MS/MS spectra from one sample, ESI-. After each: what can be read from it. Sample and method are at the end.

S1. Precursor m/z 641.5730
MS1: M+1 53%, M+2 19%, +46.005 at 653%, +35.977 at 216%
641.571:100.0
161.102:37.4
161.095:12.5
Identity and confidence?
Ion formula C39H77O6-; adduct and structure open. This scan alone may not settle the call. RT = 10.3 min

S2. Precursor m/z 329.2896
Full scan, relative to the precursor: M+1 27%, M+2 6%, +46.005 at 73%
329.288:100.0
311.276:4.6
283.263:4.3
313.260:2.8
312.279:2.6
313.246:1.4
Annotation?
Best ion formula, uncertain: C20H41OS-. This scan alone may not settle the call. RT = 10.4 min

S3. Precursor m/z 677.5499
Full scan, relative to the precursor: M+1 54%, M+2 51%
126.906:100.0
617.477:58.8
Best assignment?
Likely inorganic or metal-containing ion. This scan alone may not settle the call. (p = 0.78). RT = 10.4 min

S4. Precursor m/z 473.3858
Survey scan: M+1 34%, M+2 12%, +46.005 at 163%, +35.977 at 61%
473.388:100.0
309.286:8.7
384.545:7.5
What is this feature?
Best ion formula, uncertain: C27H53O6-. This ion alone may not settle the call. RT = 10.0 min

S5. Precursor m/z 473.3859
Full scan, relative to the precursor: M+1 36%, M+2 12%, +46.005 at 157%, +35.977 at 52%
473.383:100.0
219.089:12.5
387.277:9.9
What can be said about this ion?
Best ion formula, uncertain: C27H53O6-. This ion alone may not settle the call. RT = 10.2 min

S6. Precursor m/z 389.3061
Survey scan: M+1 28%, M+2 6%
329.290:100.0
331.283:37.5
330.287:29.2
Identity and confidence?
Ion formula C25H41O3-; adduct and structure open. This scan alone may not settle the call. Much of the strong signal is not assigned to this ion. RT = 10.2 min

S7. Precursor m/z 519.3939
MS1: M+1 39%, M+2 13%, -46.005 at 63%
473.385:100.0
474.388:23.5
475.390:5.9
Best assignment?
Best ion formula, uncertain: C28H55O8-. (p = 0.72). RT = 10.0 min

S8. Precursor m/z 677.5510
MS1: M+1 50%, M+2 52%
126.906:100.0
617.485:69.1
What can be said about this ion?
Likely inorganic or metal-containing ion. This scan alone may not settle the call. (p = 0.78). RT = 10.4 min

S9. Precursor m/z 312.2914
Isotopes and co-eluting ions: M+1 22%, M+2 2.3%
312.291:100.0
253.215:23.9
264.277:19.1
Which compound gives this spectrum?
Ion formula C19H38NO2-; adduct and structure open. This scan alone may not settle the call. RT = 10.5 min

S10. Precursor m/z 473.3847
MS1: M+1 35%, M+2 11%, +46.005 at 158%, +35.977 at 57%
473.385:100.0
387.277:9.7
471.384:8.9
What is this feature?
Best ion formula, uncertain: C27H53O6-. This ion alone may not settle the call. RT = 10.1 min

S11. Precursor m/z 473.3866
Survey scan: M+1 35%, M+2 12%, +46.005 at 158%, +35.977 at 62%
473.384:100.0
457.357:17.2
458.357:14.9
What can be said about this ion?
Best ion formula, uncertain: C27H53O6-. This ion alone may not settle the call. RT = 10.0 min

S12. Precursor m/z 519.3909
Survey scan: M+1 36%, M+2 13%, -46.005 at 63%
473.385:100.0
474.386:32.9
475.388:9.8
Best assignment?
Precursor loses CH2O2 to 473.385. Best ion formula, uncertain: C28H55O8-. (p = 0.72). RT = 10.2 min

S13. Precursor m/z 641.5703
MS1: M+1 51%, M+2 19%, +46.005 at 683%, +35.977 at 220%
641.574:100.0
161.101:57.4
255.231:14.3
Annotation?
Ion formula C39H77O6-; adduct and structure open. This scan alone may not settle the call. RT = 10.2 min

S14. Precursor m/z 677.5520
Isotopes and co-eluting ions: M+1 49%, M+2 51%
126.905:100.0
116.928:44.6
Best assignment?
Likely inorganic or metal-containing ion. This scan alone may not settle the call. (p = 0.78). RT = 10.2 min

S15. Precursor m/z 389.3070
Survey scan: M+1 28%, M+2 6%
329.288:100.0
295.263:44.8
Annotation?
Ion formula C25H41O3-; adduct and structure open. This scan alone may not settle the call. RT = 10.0 min

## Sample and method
Instrument: Bruker timsTOF
Sample: run type: blank
Project: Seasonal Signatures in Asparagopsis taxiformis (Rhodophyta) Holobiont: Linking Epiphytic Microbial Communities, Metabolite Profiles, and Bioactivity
